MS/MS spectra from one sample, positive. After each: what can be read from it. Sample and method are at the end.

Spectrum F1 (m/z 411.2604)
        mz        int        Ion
  213.1233       1000 C10H17N2O3+
  116.0713        180 C5H10NO2+
  171.1491        102 C9H19N2O+
  203.1050         96
  231.0975         78 C9H15N2O5+
  160.0438         66
  171.1152         61
  214.1273         59
  138.0546         42 C7H8NO2+
  136.0771         40
Annotation: Tentatively CC(C)C(N)C(=O)NC(C(=O)N1CCCC1C(=O)N1CCCC1C(=O)O)C(C)C or a related isomer (C20H34N4O5, [M+H]+). Likely class: Polypeptides. (p = 0.69). tR 1.6 min.
Ranked candidates for C20H34N4O5 [M+H]+: 0.69 CC(C)C(N)C(=O)NC(C(=O)N1CCCC1C(=O)N1CCCC1C(=O)O)C(C)C; 0.31 other

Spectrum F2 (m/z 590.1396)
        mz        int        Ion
  333.0894       1000
  201.0663        961
  241.0309        839
  298.0528        580
  106.0650        494   C7H8N+
  431.1028        461
  259.0716        440
  177.0336        352
  160.0424        339 C6H10NO2S+
  191.0817        295 C10H11N2O2+
Annotation: C22H32N5O8S3+; most likely C22H31N5O8S3 as [M+H]+. No structure assigned. (p = 0.82). tR 1.7 min.
Ranked candidates for C22H31N5O8S3 [M+H]+: 0.21 CC1(C)SC(C(NC(=O)C(N)c2ccccc2)C(=O)NC(CSSCC(N)C(=O)O)C(=O)O)NC1C(=O)O (in silico); 0.79 other

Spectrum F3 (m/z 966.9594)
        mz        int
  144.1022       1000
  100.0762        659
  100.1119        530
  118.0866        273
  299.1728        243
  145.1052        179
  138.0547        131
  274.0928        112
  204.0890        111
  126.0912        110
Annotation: Fragments with one fitting formula: 118.0866 C5H12NO2+, 100.1119 C6H14N+. No confident formula. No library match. tR 1.8 min.

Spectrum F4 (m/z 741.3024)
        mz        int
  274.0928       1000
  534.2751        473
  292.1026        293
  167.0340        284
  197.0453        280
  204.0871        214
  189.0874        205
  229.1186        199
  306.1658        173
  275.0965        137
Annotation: Tentative formulas, best first: C29H49N4O18+ 0.13. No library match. tR 1.6 min.

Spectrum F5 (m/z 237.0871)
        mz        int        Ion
  120.0446       1000  C7H6NO+
  162.0551        362 C9H8NO2+ (*C(=O)c1ccc(NC(C)=O)cc1)
  121.0253        187 C2H5N2O4+
  110.0595         83  C6H8NO+
  121.0493         72
  226.9409         65
  120.0186         57
  113.0616         49
  106.0705         48
  111.0821         43
Annotation: Likely 2-[(4-acetamidobenzoyl)amino]acetic acid, CC(=O)Nc1ccc(C(=O)NCC(=O)O)cc1 (C11H12N2O4, [M+H]+). (p = 0.73). tR 1.4 min.
Ranked candidates for C11H12N2O4 [M+H]+: 0.73 2-[(4-acetamidobenzoyl)amino]acetic acid, CC(=O)Nc1ccc(C(=O)NCC(=O)O)cc1; 0.27 other

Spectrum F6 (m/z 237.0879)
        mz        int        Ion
  120.0441       1000  C7H6NO+
  162.0555        178 C9H8NO2+ (*C(=O)c1ccc(NC(C)=O)cc1)
   92.0508        116   C6H6N+
  121.0301         59
  122.0371         44
Annotation: Likely 2-[(4-acetamidobenzoyl)amino]acetic acid, CC(=O)Nc1ccc(C(=O)NCC(=O)O)cc1 (C11H12N2O4, [M+H]+). (p = 0.70). tR 1.6 min.
Ranked candidates for C11H12N2O4 [M+H]+: 0.70 2-[(4-acetamidobenzoyl)amino]acetic acid, CC(=O)Nc1ccc(C(=O)NCC(=O)O)cc1; 0.30 other

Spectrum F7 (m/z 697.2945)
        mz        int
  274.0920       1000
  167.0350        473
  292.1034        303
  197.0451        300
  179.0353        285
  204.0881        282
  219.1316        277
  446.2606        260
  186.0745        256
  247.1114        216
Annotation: No confident formula. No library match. tR 1.6 min.

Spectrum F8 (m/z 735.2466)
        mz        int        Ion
  324.1379       1000
  307.1122        573
  175.0870        268 C10H11N2O+
  160.0431        248 C6H10NO2S+
  279.1163        234
  325.1411        179
  174.0588        142 C7H12NO2S+
  209.0949        130
  151.0872        124 C8H11N2O+
  274.0936        120
Annotation: Tentative composition C32H43N6O10S2+. Likely class: Carboxylic acids and derivatives. (p = 0.89). tR 1.3 min.
Ranked candidates for C16H21N3O5S [2M+H]+: 0.30 CC1(C)SC(C(NC(=O)C(N)c2ccccc2)C(=O)O)NC1C(=O)O; 0.70 other

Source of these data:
Organism: Mus musculus
Mass spectrometer: impact
Study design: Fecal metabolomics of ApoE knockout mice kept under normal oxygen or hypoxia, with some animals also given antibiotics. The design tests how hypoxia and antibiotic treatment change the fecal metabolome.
Sample: material: feces; genotype: ApoE knockout
Data set: ApoE-Knockout Mice Hypoxia Antibiotics
